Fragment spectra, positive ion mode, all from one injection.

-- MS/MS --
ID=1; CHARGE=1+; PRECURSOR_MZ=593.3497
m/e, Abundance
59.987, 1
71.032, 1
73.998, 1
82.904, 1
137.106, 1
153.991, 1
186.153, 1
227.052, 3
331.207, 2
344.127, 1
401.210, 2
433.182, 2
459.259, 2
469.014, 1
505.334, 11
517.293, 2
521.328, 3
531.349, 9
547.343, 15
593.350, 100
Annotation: Best ion formula, uncertain: C27H54NaO12+. This scan alone may not settle the call. Confidence 0.70. Elutes at 748 s.
Annotated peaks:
  m/z 593.350 C27H54NaO12+ (precursor)
  m/z 547.343 C26H52NaO10+ loss of CH2O2
  m/z 531.349 C26H52NaO9+ loss of CH2O3
  m/z 521.328 C24H50NaO10+ loss of C3H4O2
  m/z 505.334 C24H50NaO9+ loss of C3H4O3

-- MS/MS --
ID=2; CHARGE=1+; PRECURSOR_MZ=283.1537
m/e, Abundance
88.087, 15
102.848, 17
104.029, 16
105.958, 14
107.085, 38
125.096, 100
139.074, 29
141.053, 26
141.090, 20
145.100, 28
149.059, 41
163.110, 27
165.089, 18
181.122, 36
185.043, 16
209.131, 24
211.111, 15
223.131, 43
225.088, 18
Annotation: Best ion formula, uncertain: C15H23O5+. Confidence 0.87. Elutes at 745 s.
Annotated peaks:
  m/z 211.111 C15H15O+ loss of H8O4
  m/z 181.122 C11H17O2+
  m/z 149.059 C9H9O2+
  m/z 145.100 C11H13+
  m/z 141.090 C8H13O2+
  m/z 139.074 C8H11O2+
  m/z 125.096 C8H13O+
  m/z 107.085 C8H11+

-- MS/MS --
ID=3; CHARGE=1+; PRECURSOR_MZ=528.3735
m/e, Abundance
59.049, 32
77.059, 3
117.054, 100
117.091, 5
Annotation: C25H54NO10+; most likely C25H50O10 as [M+NH4]+. No structure assigned. Confidence 0.89. Elutes at 725 s.
Annotated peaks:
  m/z 117.091 C6H13O2+
  m/z 117.054 C5H9O3+
  m/z 59.049 C3H7O+

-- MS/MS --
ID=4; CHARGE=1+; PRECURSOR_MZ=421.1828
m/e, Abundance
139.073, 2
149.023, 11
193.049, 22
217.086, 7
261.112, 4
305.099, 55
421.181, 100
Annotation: C20H30NaO8+; most likely C20H30O8 as [M+Na]+. No structure assigned. Class: Benzene and substituted derivatives. Confidence 0.86. Elutes at 744 s.
Possible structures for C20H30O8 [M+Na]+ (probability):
  bis[2-(2-ethoxyethoxy)ethyl] benzene-1,2-dicarboxylate, CCOCCOCCOC(=O)c1ccccc1C(=O)OCCOCCOCC 0.24
  bis[2-(2-ethoxyethoxy)ethyl] benzene-1,3-dicarboxylate, CCOCCOCCOC(=O)c1cccc(C(=O)OCCOCCOCC)c1 0.06
  bis[2-(2-ethoxyethoxy)ethyl] benzene-1,4-dicarboxylate, CCOCCOCCOC(=O)c1ccc(C(=O)OCCOCCOCC)cc1 0.05
  bis[1-(1-ethoxyethoxy)ethyl] benzene-1,4-dicarboxylate, CCOC(C)OC(C)OC(=O)c1ccc(C(=O)OC(C)OC(C)OCC)cc1 0.04
  CC(O)COCC(C)OC(=O)c1ccc(C(=O)OC(C)COCC(C)O)cc1 0.04
  not listed 0.57
Annotated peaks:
  m/z 421.181 C20H30NaO8+ (precursor)
  m/z 305.099 C14H18NaO6+
  m/z 261.112 C15H17O4+
  m/z 217.086 C13H13O3+
  m/z 193.049 C10H9O4+
  m/z 149.023 C8H5O3+
  m/z 139.073 C6H12NaO2+

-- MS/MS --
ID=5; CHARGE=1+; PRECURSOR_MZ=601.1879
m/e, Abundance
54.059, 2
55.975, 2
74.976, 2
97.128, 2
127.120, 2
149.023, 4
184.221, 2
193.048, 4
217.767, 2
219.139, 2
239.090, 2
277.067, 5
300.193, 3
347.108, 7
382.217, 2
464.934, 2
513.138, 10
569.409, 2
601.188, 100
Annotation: Best ion formula, uncertain: C28H34NaO13+. Confidence 0.81. Elutes at 732 s.
Annotated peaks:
  m/z 601.188 C28H34NaO13+ (precursor)
  m/z 513.138 C26H25O11+ loss of C2H9NaO2
  m/z 347.108 C16H20NaO7+
  m/z 277.067 C12H14NaO6+
  m/z 239.090 C12H15O5+
  m/z 149.023 C8H5O3+

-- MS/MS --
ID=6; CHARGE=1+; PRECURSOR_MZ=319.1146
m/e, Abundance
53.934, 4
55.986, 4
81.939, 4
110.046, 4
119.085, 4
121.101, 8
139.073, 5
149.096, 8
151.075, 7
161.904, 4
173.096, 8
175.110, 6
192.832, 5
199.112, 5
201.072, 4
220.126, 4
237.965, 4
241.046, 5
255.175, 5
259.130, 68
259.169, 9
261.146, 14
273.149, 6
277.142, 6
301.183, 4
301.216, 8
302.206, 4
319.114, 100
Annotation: Best ion formula, uncertain: C15H20NaO6+. Confidence 0.60. Elutes at 739 s.
Annotated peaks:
  m/z 319.114 C15H20NaO6+ (precursor)
  m/z 201.072 C7H14NaO5+
  m/z 199.112 C14H15O+
  m/z 175.110 C12H15O+
  m/z 173.096 C12H13O+
  m/z 151.075 C9H11O2+
  m/z 149.096 C10H13O+
  m/z 139.073 C6H12NaO2+
  m/z 121.101 C9H13+
  m/z 119.085 C9H11+

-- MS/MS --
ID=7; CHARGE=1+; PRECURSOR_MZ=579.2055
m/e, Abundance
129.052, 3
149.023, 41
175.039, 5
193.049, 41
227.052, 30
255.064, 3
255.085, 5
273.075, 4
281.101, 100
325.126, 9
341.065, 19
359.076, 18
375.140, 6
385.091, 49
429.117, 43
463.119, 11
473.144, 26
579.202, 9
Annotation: C26H36NaO13+; most likely C26H36O13 as [M+Na]+. No structure assigned. This scan alone may not settle the call. Confidence 0.80. Elutes at 732 s.
Annotated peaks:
  m/z 579.202 C26H36NaO13+ (precursor)
  m/z 473.144 C24H25O10+
  m/z 463.119 C20H24NaO11+
  m/z 375.140 C18H24NaO7+
  m/z 281.101 C14H17O6+
  m/z 255.085 C12H15O6+
  m/z 227.052 C8H12NaO6+
  m/z 193.049 C10H9O4+
  m/z 175.039 C10H7O3+
  m/z 149.023 C8H5O3+

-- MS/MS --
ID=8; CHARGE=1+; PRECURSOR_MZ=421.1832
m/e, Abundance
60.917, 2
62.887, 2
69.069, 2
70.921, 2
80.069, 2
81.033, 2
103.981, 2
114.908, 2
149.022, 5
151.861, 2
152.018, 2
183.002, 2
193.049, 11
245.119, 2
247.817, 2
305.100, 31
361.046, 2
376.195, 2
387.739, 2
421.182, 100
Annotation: C20H30NaO8+; most likely C20H30O8 as [M+Na]+. No structure assigned. Class: Benzene and substituted derivatives. This scan alone may not settle the call. Confidence 0.80. Elutes at 721 s.
Possible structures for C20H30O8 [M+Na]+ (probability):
  bis[2-(2-ethoxyethoxy)ethyl] benzene-1,2-dicarboxylate, CCOCCOCCOC(=O)c1ccccc1C(=O)OCCOCCOCC 0.17
  bis[2-(2-ethoxyethoxy)ethyl] benzene-1,3-dicarboxylate, CCOCCOCCOC(=O)c1cccc(C(=O)OCCOCCOCC)c1 0.05
  bis[2-(2-ethoxyethoxy)ethyl] benzene-1,4-dicarboxylate, CCOCCOCCOC(=O)c1ccc(C(=O)OCCOCCOCC)cc1 0.04
  bis[1-(1-ethoxyethoxy)ethyl] benzene-1,4-dicarboxylate, CCOC(C)OC(C)OC(=O)c1ccc(C(=O)OC(C)OC(C)OCC)cc1 0.03
  CC(O)COCC(C)OC(=O)c1ccc(C(=O)OC(C)COCC(C)O)cc1 0.03
  not listed 0.68
Annotated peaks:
  m/z 421.182 C20H30NaO8+ (precursor)
  m/z 305.100 C14H18NaO6+
  m/z 193.049 C10H9O4+
  m/z 149.022 C8H5O3+
  m/z 81.033 C5H5O+
  m/z 69.069 C5H9+

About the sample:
MS platform: Q Exactive
Sample: run type: blank
Data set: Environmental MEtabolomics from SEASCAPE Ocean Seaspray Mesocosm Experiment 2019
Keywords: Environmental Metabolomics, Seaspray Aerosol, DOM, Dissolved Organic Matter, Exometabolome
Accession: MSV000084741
